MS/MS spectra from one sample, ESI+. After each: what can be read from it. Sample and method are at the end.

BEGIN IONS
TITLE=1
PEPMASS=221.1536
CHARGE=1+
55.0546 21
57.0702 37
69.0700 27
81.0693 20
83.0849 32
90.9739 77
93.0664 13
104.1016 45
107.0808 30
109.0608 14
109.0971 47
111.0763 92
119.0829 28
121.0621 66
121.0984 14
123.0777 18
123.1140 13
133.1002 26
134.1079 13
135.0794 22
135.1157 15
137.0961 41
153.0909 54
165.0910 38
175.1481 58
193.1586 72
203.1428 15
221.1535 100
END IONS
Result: Mass differences fit CO to 193.1586, CH2O2 to 175.1481, C4H8 to 165.0910, C5H8 to 153.0909. By mass alone: 135.1157 C10H15+, 135.0794 C9H11O+, 133.1002 C10H13+, 83.0849 C6H11+, 81.0693 C6H9+. No confident formula. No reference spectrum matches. It comes off at 1.9 min.

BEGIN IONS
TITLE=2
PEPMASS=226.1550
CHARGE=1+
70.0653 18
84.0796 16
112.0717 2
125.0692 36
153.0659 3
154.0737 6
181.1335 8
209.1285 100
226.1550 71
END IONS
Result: The ion is C11H20N3O2+. A better scan would help confirm this. It comes off at 2.0 min.

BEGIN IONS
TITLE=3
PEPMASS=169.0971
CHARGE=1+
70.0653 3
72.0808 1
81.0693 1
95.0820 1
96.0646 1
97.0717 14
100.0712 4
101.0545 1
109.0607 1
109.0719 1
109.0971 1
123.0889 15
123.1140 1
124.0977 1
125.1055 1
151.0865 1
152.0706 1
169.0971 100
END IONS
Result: Ion formula probably C8H13N2O2+. It comes off at 2.1 min.

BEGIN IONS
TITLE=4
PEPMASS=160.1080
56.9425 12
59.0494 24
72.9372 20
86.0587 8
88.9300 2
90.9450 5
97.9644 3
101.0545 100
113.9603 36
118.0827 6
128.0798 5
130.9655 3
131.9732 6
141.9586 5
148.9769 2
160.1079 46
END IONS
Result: The ion is C6H14N3O2+. A better scan would help confirm this. Much of the strong signal is not assigned to this ion. It comes off at 2.1 min.

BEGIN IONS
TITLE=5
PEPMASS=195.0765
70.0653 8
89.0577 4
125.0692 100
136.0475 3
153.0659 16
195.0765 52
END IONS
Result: The ion is C9H11N2O3+. This ion alone may not settle the call. Much of the strong signal is not assigned to this ion. It comes off at 2.2 min.

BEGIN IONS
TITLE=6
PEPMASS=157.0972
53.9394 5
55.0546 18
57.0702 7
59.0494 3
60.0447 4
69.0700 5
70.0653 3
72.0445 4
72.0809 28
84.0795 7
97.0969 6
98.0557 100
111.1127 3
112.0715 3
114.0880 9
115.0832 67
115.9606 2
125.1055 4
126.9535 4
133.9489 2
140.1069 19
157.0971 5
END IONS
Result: Ion formula probably C7H13N2O2+. Possibly formed in the source. Much of the strong signal is not assigned to this ion. It comes off at 2.3 min.

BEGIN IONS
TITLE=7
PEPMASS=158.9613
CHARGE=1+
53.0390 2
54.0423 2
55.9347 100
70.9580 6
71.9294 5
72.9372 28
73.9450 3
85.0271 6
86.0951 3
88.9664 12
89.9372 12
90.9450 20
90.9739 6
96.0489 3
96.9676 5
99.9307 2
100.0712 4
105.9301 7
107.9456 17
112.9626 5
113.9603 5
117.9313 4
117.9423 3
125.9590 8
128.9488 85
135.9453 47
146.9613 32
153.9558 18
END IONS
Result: Likely inorganic or metal-containing ion. (p = 0.80). It comes off at 2.3 min.

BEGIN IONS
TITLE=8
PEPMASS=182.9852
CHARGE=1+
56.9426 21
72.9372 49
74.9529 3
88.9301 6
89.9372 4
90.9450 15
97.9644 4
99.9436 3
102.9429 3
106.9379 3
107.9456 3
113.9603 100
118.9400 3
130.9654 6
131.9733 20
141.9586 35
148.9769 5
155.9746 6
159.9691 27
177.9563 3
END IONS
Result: Likely inorganic or metal-containing ion. (p = 0.80). It comes off at 2.3 min.

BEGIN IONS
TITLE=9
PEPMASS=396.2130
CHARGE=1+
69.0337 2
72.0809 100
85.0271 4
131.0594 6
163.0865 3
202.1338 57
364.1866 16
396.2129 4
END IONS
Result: Ion formula probably C19H30N3O6+. (p = 0.65). It comes off at 2.3 min.
Fragment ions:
  396.2129 = C19H30N3O6+ (precursor)
  202.1338 = C12H16N3+
  131.0594 = C8H7N2+
  72.0809 = C4H10N+

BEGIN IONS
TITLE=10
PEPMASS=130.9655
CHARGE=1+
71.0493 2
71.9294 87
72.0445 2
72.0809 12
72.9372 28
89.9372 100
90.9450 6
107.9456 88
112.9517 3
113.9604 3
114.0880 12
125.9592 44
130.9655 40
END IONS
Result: Likely inorganic or metal-containing ion. (p = 0.80). It comes off at 2.4 min.

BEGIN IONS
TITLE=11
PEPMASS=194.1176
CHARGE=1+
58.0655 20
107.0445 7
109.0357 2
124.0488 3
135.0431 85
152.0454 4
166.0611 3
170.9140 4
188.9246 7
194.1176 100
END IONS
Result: Ion formula probably C11H16NO2+. A better scan would help confirm this. (p = 0.75). It comes off at 2.4 min.
Fragment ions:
  194.1176 = C11H16NO2+ (precursor)
  135.0431 = C8H7O2+ (C3H9N lost)
  58.0655 = C3H8N+

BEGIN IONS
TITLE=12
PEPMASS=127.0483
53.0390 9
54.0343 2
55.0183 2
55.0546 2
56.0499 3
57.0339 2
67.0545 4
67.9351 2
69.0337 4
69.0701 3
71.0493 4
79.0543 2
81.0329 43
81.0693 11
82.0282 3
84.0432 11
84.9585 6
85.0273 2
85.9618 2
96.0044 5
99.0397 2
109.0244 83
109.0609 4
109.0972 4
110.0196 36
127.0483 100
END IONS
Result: Mass differences fit HNCO to 84.0432. By mass alone: 81.0329 C5H5O+. No confident formula. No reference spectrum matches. It comes off at 2.4 min.

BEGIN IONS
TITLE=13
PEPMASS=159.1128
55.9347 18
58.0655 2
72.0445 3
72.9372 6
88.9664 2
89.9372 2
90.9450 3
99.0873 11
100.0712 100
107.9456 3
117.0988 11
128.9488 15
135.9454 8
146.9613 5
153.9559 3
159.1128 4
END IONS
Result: Ion formula probably C7H15N2O2+. A better scan would help confirm this. Much of the strong signal is not assigned to this ion. It comes off at 2.4 min.

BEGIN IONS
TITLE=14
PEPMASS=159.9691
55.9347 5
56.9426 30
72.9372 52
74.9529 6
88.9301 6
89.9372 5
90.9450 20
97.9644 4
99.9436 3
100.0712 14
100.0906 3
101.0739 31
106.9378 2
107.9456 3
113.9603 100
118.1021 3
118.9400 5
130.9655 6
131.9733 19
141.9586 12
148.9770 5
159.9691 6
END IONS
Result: Likely inorganic or metal-containing ion. (p = 0.80). It comes off at 2.5 min.

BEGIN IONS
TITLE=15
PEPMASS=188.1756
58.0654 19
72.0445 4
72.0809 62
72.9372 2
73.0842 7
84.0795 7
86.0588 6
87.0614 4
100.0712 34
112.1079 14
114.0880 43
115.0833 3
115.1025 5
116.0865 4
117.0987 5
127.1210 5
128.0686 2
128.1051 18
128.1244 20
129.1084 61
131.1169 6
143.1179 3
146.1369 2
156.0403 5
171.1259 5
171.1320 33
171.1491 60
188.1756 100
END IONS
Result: The ion is C9H22N3O+. A better scan would help confirm this. It comes off at 2.5 min.

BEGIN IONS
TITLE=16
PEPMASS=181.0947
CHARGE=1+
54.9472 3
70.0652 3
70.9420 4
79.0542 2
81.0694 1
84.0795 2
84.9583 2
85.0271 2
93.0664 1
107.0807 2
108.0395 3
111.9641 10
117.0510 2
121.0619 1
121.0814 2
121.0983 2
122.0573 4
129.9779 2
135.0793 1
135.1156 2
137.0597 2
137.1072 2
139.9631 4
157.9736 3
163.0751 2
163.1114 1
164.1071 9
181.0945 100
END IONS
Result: The ion is C7H14N2NaO2+. This ion alone may not settle the call. It comes off at 2.5 min.

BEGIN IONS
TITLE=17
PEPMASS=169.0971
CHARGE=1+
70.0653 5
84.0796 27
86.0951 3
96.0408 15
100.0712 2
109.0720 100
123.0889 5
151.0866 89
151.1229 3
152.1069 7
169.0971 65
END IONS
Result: The ion is C8H13N2O2+. This ion alone may not settle the call. (p = 0.98). It comes off at 2.5 min.
Fragment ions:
  169.0971 = C8H13N2O2+ (precursor)
  151.0866 = C8H11N2O+ (H2O lost)
  84.0796 = C5H10N+ (C3H3NO2 lost)
  70.0653 = C4H8N+ (C4H5NO2 lost)

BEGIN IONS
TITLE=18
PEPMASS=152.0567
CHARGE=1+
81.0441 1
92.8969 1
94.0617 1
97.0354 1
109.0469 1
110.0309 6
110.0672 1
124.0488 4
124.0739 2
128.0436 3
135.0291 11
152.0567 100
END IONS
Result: Ion formula probably C5H6N5O+. A better scan would help confirm this. It comes off at 2.6 min.

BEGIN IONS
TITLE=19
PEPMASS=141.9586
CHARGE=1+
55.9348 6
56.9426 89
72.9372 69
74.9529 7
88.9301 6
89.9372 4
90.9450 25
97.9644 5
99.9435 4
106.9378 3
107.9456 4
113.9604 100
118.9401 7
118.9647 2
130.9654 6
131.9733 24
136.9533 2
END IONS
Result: Likely inorganic or metal-containing ion. (p = 0.80). It comes off at 2.7 min.

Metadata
Organism: Caenorhabditis elegans
Acquired on: Q Exactive HF
Study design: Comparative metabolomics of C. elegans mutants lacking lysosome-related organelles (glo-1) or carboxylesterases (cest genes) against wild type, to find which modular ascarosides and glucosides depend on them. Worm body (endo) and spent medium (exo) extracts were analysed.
Material: worm body (endo-metabolome)
Method: positive ion mode
Genotype: cest-33 mutant
Data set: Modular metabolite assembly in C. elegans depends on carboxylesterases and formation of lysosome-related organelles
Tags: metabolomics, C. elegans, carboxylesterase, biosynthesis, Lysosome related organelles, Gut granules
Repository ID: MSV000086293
